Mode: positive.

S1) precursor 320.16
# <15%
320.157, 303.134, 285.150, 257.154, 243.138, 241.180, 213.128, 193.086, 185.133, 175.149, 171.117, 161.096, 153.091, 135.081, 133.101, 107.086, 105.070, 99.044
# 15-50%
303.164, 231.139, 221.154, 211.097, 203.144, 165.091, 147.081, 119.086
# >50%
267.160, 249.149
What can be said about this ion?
Small ions: 165.091 C10H13O2+, 153.091 C9H13O2+, 135.081 C9H11O+, 133.101 C10H13+, 119.086 C9H11+, 107.086 C8H11+, 105.070 C8H9+, 99.044 C5H7O2+. Retention 8.6 min.

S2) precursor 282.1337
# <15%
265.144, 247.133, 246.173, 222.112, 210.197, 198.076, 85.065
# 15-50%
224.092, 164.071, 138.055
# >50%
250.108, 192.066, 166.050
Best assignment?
Small ions: 138.055 C7H8NO2+, 85.065 C5H9O+. Retention 7.1 min.

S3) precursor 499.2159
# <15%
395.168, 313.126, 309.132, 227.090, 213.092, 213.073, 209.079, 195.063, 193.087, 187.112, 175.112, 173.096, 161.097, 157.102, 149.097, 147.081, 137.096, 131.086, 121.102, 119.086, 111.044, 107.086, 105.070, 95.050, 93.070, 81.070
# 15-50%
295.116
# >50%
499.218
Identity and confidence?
Small ions: 157.102 C12H13+, 137.096 C9H13O+, 131.086 C10H11+, 121.102 C9H13+, 119.086 C9H11+, 111.044 C6H7O2+, 107.086 C8H11+, 105.070 C8H9+, 95.050 C6H7O+, 93.070 C7H9+, 81.070 C6H9+. Retention 9.2 min.

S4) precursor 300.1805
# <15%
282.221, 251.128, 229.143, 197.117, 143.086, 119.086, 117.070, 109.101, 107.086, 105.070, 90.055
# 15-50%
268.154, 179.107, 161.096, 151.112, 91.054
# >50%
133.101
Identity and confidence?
Small ions: 151.112 C10H15O+, 133.101 C10H13+, 119.086 C9H11+, 105.070 C8H9+, 91.054 C7H7+, 90.055 C3H8NO2+. Retention 7.9 min.

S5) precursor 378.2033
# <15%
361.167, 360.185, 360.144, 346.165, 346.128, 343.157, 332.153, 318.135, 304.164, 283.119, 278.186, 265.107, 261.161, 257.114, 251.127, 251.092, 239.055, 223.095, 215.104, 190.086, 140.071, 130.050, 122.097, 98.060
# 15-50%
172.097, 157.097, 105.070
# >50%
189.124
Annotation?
Small ions: 172.097 C8H14NO3+, 157.097 C7H13N2O2+, 140.071 C7H10NO2+, 130.050 C5H8NO3+, 122.097 C8H12N+, 105.070 C8H9+, 98.060 C5H8NO+. Retention 5.5 min.

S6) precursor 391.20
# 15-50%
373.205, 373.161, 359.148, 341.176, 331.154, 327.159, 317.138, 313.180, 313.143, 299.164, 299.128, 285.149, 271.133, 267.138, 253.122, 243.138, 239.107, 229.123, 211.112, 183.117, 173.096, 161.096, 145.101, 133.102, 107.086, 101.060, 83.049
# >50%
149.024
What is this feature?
Small ions: 145.101 C11H13+, 133.102 C10H13+, 107.086 C8H11+, 101.060 C5H9O2+, 83.049 C5H7O+. Retention 8.3 min.

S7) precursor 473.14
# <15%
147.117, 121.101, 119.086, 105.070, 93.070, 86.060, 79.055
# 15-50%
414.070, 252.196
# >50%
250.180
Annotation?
Small ions: 121.101 C9H13+, 119.086 C9H11+, 105.070 C8H9+, 93.070 C7H9+, 86.060 C4H8NO+. Retention 7.2 min.

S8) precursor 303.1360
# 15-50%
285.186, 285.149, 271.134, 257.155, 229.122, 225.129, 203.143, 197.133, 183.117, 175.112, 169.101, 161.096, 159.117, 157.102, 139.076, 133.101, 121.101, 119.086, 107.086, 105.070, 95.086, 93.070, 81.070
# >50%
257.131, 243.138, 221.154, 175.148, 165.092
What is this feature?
Small ions: 169.101 C13H13+, 165.092 C10H13O2+, 159.117 C12H15+, 133.101 C10H13+, 121.101 C9H13+, 119.086 C9H11+, 107.086 C8H11+, 105.070 C8H9+, 95.086 C7H11+, 93.070 C7H9+, 81.070 C6H9+. Retention 9.3 min.

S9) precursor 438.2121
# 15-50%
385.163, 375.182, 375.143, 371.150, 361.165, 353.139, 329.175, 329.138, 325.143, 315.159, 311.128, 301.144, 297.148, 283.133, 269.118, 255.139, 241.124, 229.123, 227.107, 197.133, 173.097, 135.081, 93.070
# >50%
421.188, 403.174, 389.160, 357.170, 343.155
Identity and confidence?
Small ions: 135.081 C9H11O+, 93.070 C7H9+. Retention 7.2 min.

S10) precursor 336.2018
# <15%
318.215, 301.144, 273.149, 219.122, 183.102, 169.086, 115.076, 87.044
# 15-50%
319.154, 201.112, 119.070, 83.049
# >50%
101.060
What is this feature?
Small ions: 119.070 C5H11O3+, 115.076 C6H11O2+, 101.060 C5H9O2+, 87.044 C4H7O2+, 83.049 C5H7O+. Retention 8.0 min.

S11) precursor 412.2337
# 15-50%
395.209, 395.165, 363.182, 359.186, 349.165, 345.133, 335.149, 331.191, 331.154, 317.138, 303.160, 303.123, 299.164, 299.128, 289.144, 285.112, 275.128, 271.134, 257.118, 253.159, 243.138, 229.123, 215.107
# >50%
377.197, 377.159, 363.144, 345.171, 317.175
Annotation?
Unknown. Retention 7.5 min.

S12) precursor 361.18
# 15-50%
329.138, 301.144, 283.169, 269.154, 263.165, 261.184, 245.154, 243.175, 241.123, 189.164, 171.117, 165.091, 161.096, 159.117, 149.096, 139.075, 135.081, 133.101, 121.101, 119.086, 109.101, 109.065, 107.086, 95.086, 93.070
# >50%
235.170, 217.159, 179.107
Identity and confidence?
Small ions: 171.117 C13H15+, 159.117 C12H15+, 149.096 C10H13O+, 135.081 C9H11O+, 133.101 C10H13+, 121.101 C9H13+, 119.086 C9H11+, 109.101 C8H13+, 109.065 C7H9O+, 107.086 C8H11+, 95.086 C7H11+, 93.070 C7H9+. Retention 8.4 min.

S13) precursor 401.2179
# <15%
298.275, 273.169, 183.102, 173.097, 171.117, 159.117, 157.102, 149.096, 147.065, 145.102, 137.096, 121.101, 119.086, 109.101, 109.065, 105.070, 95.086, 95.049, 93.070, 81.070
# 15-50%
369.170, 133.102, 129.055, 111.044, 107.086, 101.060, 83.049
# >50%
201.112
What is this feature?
The ion at 201.112 would be the monomer if this is a proton-bound dimer. Small ions: 171.117 C13H15+, 159.117 C12H15+, 157.102 C12H13+, 149.096 C10H13O+, 145.102 C11H13+, 137.096 C9H13O+, 133.102 C10H13+, 129.055 C6H9O3+, 121.101 C9H13+, 119.086 C9H11+, 111.044 C6H7O2+, 109.101 C8H13+, 109.065 C7H9O+, 107.086 C8H11+, 105.070 C8H9+, 101.060 C5H9O2+, 95.086 C7H11+, 95.049 C6H7O+, 93.070 C7H9+, 83.049 C5H7O+, 81.070 C6H9+. Retention 9.8 min.

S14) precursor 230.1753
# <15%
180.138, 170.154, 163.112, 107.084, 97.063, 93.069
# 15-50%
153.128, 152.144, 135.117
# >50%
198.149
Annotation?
Small ions: 170.154 C10H20NO+, 153.128 C10H17O+, 152.144 C10H18N+. Retention 7.4 min.

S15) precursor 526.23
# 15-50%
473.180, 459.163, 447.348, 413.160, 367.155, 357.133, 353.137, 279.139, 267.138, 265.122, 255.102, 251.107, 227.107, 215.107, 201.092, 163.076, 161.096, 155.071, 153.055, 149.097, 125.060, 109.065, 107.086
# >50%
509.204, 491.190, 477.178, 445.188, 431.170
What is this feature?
Small ions: 155.071 C8H11O3+, 153.055 C8H9O3+, 149.097 C10H13O+, 125.060 C7H9O2+, 109.065 C7H9O+, 107.086 C8H11+. Retention 6.4 min.

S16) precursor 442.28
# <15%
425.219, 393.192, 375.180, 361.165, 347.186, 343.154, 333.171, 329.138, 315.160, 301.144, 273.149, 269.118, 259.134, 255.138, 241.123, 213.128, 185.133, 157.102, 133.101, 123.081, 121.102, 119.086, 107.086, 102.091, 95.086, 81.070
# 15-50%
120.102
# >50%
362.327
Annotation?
Small ions: 157.102 C12H13+, 133.101 C10H13+, 121.102 C9H13+, 120.102 C5H14NO2+, 119.086 C9H11+, 107.086 C8H11+, 102.091 C5H12NO+, 95.086 C7H11+. Retention 9.7 min.

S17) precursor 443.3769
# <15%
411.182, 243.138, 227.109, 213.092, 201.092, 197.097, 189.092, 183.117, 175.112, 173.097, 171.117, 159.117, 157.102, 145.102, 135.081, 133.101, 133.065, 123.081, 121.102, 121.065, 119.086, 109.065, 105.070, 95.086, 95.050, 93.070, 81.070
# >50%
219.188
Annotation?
Small ions: 157.102 C12H13+, 145.102 C11H13+, 135.081 C9H11O+, 133.101 C10H13+, 123.081 C8H11O+, 121.102 C9H13+, 121.065 C8H9O+, 119.086 C9H11+, 109.065 C7H9O+, 105.070 C8H9+, 95.086 C7H11+, 95.050 C6H7O+, 93.070 C7H9+, 81.070 C6H9+. Retention 8.5 min.

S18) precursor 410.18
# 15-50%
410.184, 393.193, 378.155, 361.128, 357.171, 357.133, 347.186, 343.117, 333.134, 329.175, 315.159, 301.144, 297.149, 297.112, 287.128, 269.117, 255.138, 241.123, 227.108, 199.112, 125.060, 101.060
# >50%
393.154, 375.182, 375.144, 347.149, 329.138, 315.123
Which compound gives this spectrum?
Small ions: 125.060 C7H9O2+, 101.060 C5H9O2+. Retention 6.3 min.

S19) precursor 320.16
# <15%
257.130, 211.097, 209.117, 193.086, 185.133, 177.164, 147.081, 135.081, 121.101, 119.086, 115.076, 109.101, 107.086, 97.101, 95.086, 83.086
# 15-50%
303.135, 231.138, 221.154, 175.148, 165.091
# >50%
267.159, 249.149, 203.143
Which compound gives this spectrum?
Small ions: 165.091 C10H13O2+, 121.101 C9H13+, 115.076 C6H11O2+, 107.086 C8H11+, 95.086 C7H11+, 83.086 C6H11+. Retention 9.2 min.

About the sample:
Source given for the study: environmental samples
Instrument: Q Exactive
Study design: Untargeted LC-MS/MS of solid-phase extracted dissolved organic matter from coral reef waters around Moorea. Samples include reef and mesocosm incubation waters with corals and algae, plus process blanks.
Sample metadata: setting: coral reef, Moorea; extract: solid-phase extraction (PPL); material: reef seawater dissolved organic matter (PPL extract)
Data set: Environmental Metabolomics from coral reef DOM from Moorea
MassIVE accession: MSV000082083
